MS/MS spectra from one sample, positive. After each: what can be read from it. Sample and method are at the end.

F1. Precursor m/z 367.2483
311.1857:18[C17H27O5+ (C4H8 lost)] 293.1752:16[C17H25O4+ (C4H10O lost)] 255.1226:7[C13H19O5+] 237.1124:100[C13H17O4+] 221.1538:21[C14H21O2+] 209.1175:86[C12H17O3+] 181.0494:6[C9H9O4+] 153.0549:9[C8H9O3+] 150.0272:6 149.0234:11[C8H5O3+]
C21H35O5+; most likely C21H34O5 as [M+H]+. No structure assigned. Estimated probability 0.82. Observed at 10.6 min.

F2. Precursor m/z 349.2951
317.2123:12 195.1230:34[C8H19O5+] 151.0974:10[C6H15O4+] 133.1011:10[C10H13+] 133.0860:43 109.1013:10[C8H13+] 107.0856:10[C8H11+] 95.0855:11[C7H11+] 89.0599:100 85.1013:14[C6H13+]
[M+H]+ of C19H40O5; a weak lead is 2-[2-[2-(2-undecoxyethoxy)ethoxy]ethoxy]ethanol, CCCCCCCCCCCOCCOCCOCCOCCO or something close to it. Estimated probability 0.52. Observed at 10.6 min.
Possible structures for C19H40O5 [M+H]+ (probability): 2-[2-[2-(2-undecoxyethoxy)ethoxy]ethoxy]ethanol, CCCCCCCCCCCOCCOCCOCCOCCO: 52%; 2-[2-[2-[2-(3-methyldecoxy)ethoxy]ethoxy]ethoxy]ethanol, CCCCCCCC(C)CCOCCOCCOCCOCCO: 5%; something else: 43%

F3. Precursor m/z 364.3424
319.2856:9[C18H39O4+ (C2H7N lost)] 151.0965:13[C6H15O4+] 143.1069:100[C8H15O2+] 133.0860:7 123.1163:3 89.0599:23 85.1014:9[C6H13+]
C20H46NO4+; most likely C20H42O4 as [M+NH4]+. No structure assigned. Likely class: Organooxygen compounds. A better scan would help confirm this. Estimated probability 0.86. Observed at 10.8 min.
Possible structures for C20H42O4 [M+NH4]+ (probability): 2-[2-(2-tetradecoxyethoxy)ethoxy]ethanol, CCCCCCCCCCCCCCOCCOCCOCCO: 42%; something else: 58%

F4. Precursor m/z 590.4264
527.3006:22 291.2322:41[C19H31O2+] 247.2059:20[C17H27O+] 165.0912:18[C10H13O2+] 149.0963:18[C10H13O+] 147.0809:16[C10H11O+] 133.0860:64 121.0649:36[C8H9O+] 89.0599:100 85.1014:15[C6H13+]
[M+NH4]+ of C31H56O9; a weak lead is CCCCCCCCCc1ccc(OCCOCCOCCOCCOCCOCCOCCOCCO)cc1 or something close to it. Likely class: Phenol ethers. Estimated probability 0.52. Observed at 10.6 min.
Possible structures for C31H56O9 [M+NH4]+ (probability): CCCCCCCCCc1ccc(OCCOCCOCCOCCOCCOCCOCCOCCO)cc1: 30%; CCCCCCC(C)(C)c1ccc(OCCOCCOCCOCCOCCOCCOCCOCCO)cc1: 20%; something else: 50%

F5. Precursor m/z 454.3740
437.3477:20[C23H49O7+ (NH3 lost)] 283.1753:26[C12H27O7+] 235.0963:10 221.1169:14 177.1126:17[C8H17O4+] 133.0860:60[C6H13O3+] 127.1118:15[C8H15O+] 109.1012:11[C8H13+] 89.0599:100[C4H9O2+] 85.1013:16[C6H13+]
[M+NH4]+ of C23H48O7; a weak lead is CCCCCCCCCCCOCCOCCOCCOCCOCCOCCO or something close to it. Likely class: Organooxygen compounds. Estimated probability 0.59. Observed at 10.5 min.
Possible structures for C23H48O7 [M+NH4]+ (probability): CCCCCCCCCCCOCCOCCOCCOCCOCCOCCO: 59%; something else: 41%

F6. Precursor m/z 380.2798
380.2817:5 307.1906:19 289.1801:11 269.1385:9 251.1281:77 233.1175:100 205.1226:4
C22H38NO4+; most likely C22H34O4 as [M+NH4]+. No structure assigned. Some main peaks are unassigned, so the spectrum may be mixed. Observed at 10.6 min.

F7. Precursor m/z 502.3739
485.3483:30[C27H49O7+ (NH3 lost)] 359.2072:33[C18H31O7+] 291.2322:41 165.0913:35[C10H13O2+] 149.0965:18[C10H13O+] 147.0807:17[C10H11O+] 133.0861:66 121.0650:59[C8H9O+] 89.0599:100 85.1014:15[C6H13+]
[M+NH4]+ of C27H48O7; a weak lead is CCCCCCCCCc1ccc(OCCOCCOCCOCCOCCOCCO)cc1 or something close to it. Likely class: Benzene and substituted derivatives. Estimated probability 0.51. Observed at 10.6 min.
Possible structures for C27H48O7 [M+NH4]+ (probability): CCCCCCC(C)(C)c1ccc(OCCOCCOCCOCCOCCOCCO)cc1: 21%; CCCCCCCCCc1ccc(OCCOCCOCCOCCOCCOCCO)cc1: 14%; something else: 65%

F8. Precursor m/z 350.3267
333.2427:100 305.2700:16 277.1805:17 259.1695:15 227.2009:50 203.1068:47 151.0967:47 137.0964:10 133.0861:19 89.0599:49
Tentative composition C19H44NO4+. A better scan would help confirm this. Some main peaks are unassigned, so the spectrum may be mixed. Observed at 10.5 min.

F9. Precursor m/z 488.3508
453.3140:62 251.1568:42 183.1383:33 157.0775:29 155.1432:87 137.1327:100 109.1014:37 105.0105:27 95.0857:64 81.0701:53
Losses from the precursor: H2O + NH3 to 453.3140. Low-mass fragments fit 155.1432 C10H19O+, 137.1327 C10H17+, 109.1014 C8H13+, 95.0857 C7H11+, 81.0701 C6H9+. Observed at 10.7 min.

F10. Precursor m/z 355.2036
355.2017:81[C19H32O4P+ (precursor)] 323.1961:12 291.1963:8 281.1892:8 229.0629:64[C10H14O4P+] 175.0157:100[C6H8O4P+] 133.1015:6[C10H13+] 95.0857:7[C7H11+] 85.1014:11[C6H13+] 81.0703:6[C6H9+]
C19H32O4P+; most likely C19H31O4P as [M+H]+. No structure assigned. Likely class: Organic phosphoric acids and derivatives. Estimated probability 0.89. Observed at 10.7 min.

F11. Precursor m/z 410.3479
393.3208:27[C21H45O6+ (NH3 lost)] 277.1802:10 239.1492:44[C10H23O6+] 221.1175:64 177.1124:10 175.1122:14[C12H15O+] 133.0861:67 89.0599:100 85.1014:16[C6H13+] 85.0286:50[C4H5O2+]
[M+NH4]+ of C21H44O6; a weak lead is 2-[2-[2-[2-(2-undecoxyethoxy)ethoxy]ethoxy]ethoxy]ethanol, CCCCCCCCCCCOCCOCCOCCOCCOCCO or something close to it. Likely class: Organooxygen compounds. Estimated probability 0.51. Observed at 10.5 min.
Possible structures for C21H44O6 [M+NH4]+ (probability): 2-[2-[2-[2-(2-undecoxyethoxy)ethoxy]ethoxy]ethoxy]ethanol, CCCCCCCCCCCOCCOCCOCCOCCOCCO: 16%; something else: 84%

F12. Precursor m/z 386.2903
309.2065:100[C18H29O4+ (C3H11NO lost)] 281.2115:55[C17H29O3+] 253.1437:44 249.1852:11 239.1280:14 221.1175:24 193.1225:22[C12H17O2+] 165.0549:9[C9H9O3+] 115.0391:19[C5H7O3+] 102.0915:11
C21H40NO5+; most likely C21H36O5 as [M+NH4]+. No structure assigned. Estimated probability 0.72. Observed at 10.5 min.

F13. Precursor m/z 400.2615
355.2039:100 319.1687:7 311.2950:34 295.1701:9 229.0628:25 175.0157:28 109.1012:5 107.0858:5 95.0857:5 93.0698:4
Losses from the precursor: C2H7N to 355.2039. Formula candidates: C21H39NO4P+ 0.52. Under C21H39NO4P+: fragments: 355.2039 C19H32O4P+, 229.0628 C10H14O4P+, 175.0157 C6H8O4P+, 109.1012 C8H13+, 107.0858 C8H11+, 95.0857 C7H11+, 93.0698 C7H9+. Observed at 10.7 min.

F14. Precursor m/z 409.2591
308.1942:16 307.1909:15[C18H27O4+] 293.1750:23[C17H25O4+] 279.1964:13[C17H27O3+] 275.1642:10[C17H23O3+] 237.1124:100[C13H17O4+] 209.1174:76[C12H17O3+] 191.1069:19[C12H15O2+] 181.0497:11[C9H9O4+] 149.0963:10[C10H13O+]
C23H37O6+; most likely C23H36O6 as [M+H]+. No structure assigned. Estimated probability 0.84. Observed at 10.5 min.

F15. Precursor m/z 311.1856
311.1869:7[C17H27O5+ (precursor)] 293.1749:9[C17H25O4+ (H2O lost)] 255.1230:19[C13H19O5+ (C4H8 lost)] 237.1125:95[C13H17O4+ (C4H10O lost)] 209.1175:100[C12H17O3+] 191.1068:4[C12H15O2+] 181.0496:5[C9H9O4+] 153.0549:8[C8H9O3+] 111.0442:4
Tentative composition C17H27O5+. Estimated probability 0.83. Observed at 10.6 min.

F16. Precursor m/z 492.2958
457.2590:30[C27H37O6+ (H2O + NH3 lost)] 401.1964:100 277.1438:73[C16H21O4+] 221.0812:31[C12H13O4+] 181.1225:10[C11H17O2+]
C27H42NO7+; most likely C27H38O7 as [M+NH4]+. No structure assigned. Estimated probability 0.83. Observed at 10.7 min.

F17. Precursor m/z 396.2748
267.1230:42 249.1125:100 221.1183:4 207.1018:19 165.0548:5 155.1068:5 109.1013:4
Tentative composition C22H38NO5+. Some main peaks are unassigned, so the spectrum may be mixed. Observed at 10.6 min.

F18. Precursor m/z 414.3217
397.2955:8[C23H41O5+ (NH3 lost)] 271.1543:100[C14H23O5+] 209.1174:12[C12H17O3+] 165.0912:46[C10H13O2+] 147.0806:6[C10H11O+] 133.0861:25 121.0649:70[C8H9O+] 93.0700:8[C7H9+] 89.0599:45 85.1014:18[C6H13+]
C23H44NO5+; most likely C23H40O5 as [M+NH4]+. No structure assigned. Estimated probability 1.00. Observed at 10.6 min.
Possible structures for C23H40O5 [M+NH4]+ (probability): CCCCCCC(C)(C)c1ccc(OCCOCCOCCOCCO)cc1: 30%; something else: 70%

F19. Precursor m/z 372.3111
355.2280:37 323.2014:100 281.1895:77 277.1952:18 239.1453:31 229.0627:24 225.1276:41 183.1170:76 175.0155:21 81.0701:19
Tentative composition C21H42NO4+. Some main peaks are unassigned, so the spectrum may be mixed. Observed at 10.6 min.

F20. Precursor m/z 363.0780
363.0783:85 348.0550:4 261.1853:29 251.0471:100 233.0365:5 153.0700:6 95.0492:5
Low-mass fragments fit 95.0492 C6H7O+. Formula candidates: C22H16ClO3+ 0.23. Observed at 10.8 min.

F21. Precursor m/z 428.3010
311.2947:19[C20H39O2+] 309.2063:100[C18H29O4+] 291.1957:25 281.2115:77[C17H29O3+] 263.2009:22[C17H27O2+] 253.1437:32[C14H21O4+] 249.1852:23[C16H25O2+] 235.1331:21[C14H19O3+] 225.1488:17[C13H21O3+] 115.0391:24[C5H7O3+]
C23H42NO6+; most likely C23H38O6 as [M+NH4]+. No structure assigned. Estimated probability 0.87. Observed at 10.6 min.

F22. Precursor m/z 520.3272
520.3305:8[C29H46NO7+ (precursor)] 291.2166:6[C15H31O5+] 233.1749:26[C12H25O4+] 175.1332:50[C9H19O3+] 155.0706:9[C8H11O3+] 117.0912:100[C6H13O2+] 115.0756:22[C6H11O2+] 101.0963:8[C6H13O+] 99.0806:9[C6H11O+] 87.0442:15[C4H7O2+]
Tentative composition C29H46NO7+. The call may need more than this one scan. Estimated probability 0.70. Observed at 10.8 min.

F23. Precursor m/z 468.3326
451.3647:15 283.1753:24 221.1174:20[C13H17O3+] 177.1123:17 141.1276:29[C9H17O+] 137.0964:11[C9H13O+] 133.0861:55 89.0599:100 85.1013:14[C6H13+] 85.0286:16[C4H5O2+]
Tentative composition C26H46NO6+. Estimated probability 0.67. Observed at 10.8 min.

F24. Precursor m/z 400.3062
365.2714:18 333.2422:19[C21H33O3+ (CH9NO2 lost)] 311.2950:44[C20H39O2+ (C2H3NO3 lost)] 281.2116:54[C17H29O3+] 263.2008:100 225.1483:22[C13H21O3+] 207.1384:29[C13H19O2+] 175.1118:22[C12H15O+] 147.1171:22[C11H15+] 133.1015:22[C10H13+]
Tentative composition C22H42NO5+. Estimated probability 0.83. Observed at 10.7 min.

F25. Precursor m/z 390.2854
281.2118:49[C17H29O3+] 249.1853:100 189.1124:80[C9H17O4+] 143.0707:42[C7H11O3+] 139.0753:24[C8H11O2+] 121.1013:30[C9H13+] 111.0806:49[C7H11O+] 93.0700:24[C7H9+] 83.0858:34[C6H11+] 81.0702:25[C6H9+]
C20H40NO6+; most likely C20H36O6 as [M+NH4]+. No structure assigned. Estimated probability 0.83. Observed at 10.6 min.

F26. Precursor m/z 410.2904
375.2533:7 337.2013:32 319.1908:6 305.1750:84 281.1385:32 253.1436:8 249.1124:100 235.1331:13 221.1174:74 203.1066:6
C23H40NO5+; most likely C23H36O5 as [M+NH4]+. No structure assigned. Some main peaks are unassigned, so the spectrum may be mixed. Observed at 10.7 min.

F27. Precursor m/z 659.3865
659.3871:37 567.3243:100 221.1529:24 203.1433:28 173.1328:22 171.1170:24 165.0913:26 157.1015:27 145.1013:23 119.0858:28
Low-mass fragments fit 173.1328 C13H17+, 171.1170 C13H15+, 165.0913 C10H13O2+, 157.1015 C12H13+, 145.1013 C11H13+, 119.0858 C9H11+. Formula candidates: C31H55N4O11+ 0.26. Observed at 10.5 min.

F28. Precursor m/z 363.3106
363.3127:5[C20H43O5+ (precursor)] 348.0562:4 195.1229:18[C8H19O5+] 177.1125:6 151.0966:5[C6H15O4+] 133.0861:32 107.0706:4[C4H11O3+] 89.0599:100 85.1014:16[C6H13+] 81.0702:3
[M+H]+ of C20H42O5; a weak lead is 3,6,9,12-Tetraoxatetracosan-1-ol, CCCCCCCCCCCCOCCOCCOCCOCCO or something close to it. Likely class: Organooxygen compounds. Estimated probability 0.58. Observed at 10.8 min.
Possible structures for C20H42O5 [M+H]+ (probability): 3,6,9,12-Tetraoxatetracosan-1-ol, CCCCCCCCCCCCOCCOCCOCCOCCO: 30%; 2-[2-[2-[2-(3-methylundecoxy)ethoxy]ethoxy]ethoxy]ethanol, CCCCCCCCC(C)CCOCCOCCOCCOCCO: 3%; something else: 67%

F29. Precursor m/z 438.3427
403.2484:29 347.1859:19 227.2009:98[C14H27O2+] 207.1380:13[C13H19O2+] 197.1174:100[C11H17O3+] 179.1069:78[C11H15O2+] 169.1226:56[C10H17O2+] 151.1119:22[C10H15O+] 119.0857:13[C9H11+] 111.0442:24[C6H7O2+]
C22H48NO7+; most likely C22H44O7 as [M+NH4]+. No structure assigned. A better scan would help confirm this. Estimated probability 0.86. Observed at 10.5 min.
Possible structures for C22H44O7 [M+NH4]+ (probability): CCCCCCCCCCCC(=O)OCCOCCOCCOCCOCCO: 32%; something else: 68%

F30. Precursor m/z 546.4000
511.3058:100 455.2426:15 291.2321:13[C19H31O2+] 221.1175:63[C13H17O3+] 175.1120:15[C12H15O+] 161.0963:14[C11H13O+] 133.0861:29 121.0649:19[C8H9O+] 89.0599:44 85.0286:61[C4H5O2+]
Composition C29H56NO8+; not identified further. A better scan would help confirm this. Estimated probability 0.95. Observed at 10.6 min.

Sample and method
Source given for the study: Ocean Environmental Samples
Mass spectrometer: Q Exactive
Method: Q Exactive LC-MS
Dataset: 220420 PlumesBlooms EnvMetabOrbi
Keywords: Ocean
